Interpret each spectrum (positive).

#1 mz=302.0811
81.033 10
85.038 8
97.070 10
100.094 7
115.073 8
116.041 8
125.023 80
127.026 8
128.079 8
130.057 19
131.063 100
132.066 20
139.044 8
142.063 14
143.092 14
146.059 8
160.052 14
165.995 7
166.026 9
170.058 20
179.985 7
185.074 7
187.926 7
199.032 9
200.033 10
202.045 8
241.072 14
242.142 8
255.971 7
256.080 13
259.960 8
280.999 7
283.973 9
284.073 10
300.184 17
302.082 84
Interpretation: Fragments with one fitting formula: 125.023 C6H5O3+, 81.033 C5H5O+. Eluted at 2.0 min.

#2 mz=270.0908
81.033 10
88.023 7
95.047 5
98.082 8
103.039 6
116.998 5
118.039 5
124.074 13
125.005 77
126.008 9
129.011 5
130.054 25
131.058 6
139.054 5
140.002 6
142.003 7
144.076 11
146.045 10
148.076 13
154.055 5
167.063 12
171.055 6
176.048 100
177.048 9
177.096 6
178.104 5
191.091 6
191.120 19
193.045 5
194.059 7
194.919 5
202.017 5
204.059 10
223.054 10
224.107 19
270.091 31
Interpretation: Fragments with one fitting formula: 103.039 C4H7O3+, 81.033 C5H5O+. Candidate ion formulas, none certain: C11H16N3O3S+, score 0.17. Eluted at 1.6 min.

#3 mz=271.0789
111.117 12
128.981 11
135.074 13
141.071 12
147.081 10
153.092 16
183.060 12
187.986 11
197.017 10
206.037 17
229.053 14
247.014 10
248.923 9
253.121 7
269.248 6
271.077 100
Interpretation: Ion formula probably C10H16NaO7+. This ion alone may not settle the call. Eluted at 2.4 min.

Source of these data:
Species: Homo sapiens
Instrument: maXis 4G
Preparation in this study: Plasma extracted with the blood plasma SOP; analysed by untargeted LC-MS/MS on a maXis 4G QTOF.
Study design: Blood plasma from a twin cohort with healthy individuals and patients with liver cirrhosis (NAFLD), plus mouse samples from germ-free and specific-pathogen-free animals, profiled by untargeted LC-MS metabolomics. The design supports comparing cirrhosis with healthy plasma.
Material: blood plasma
Clinical group: liver cirrhosis
Project: Nobel twin study blood plasma
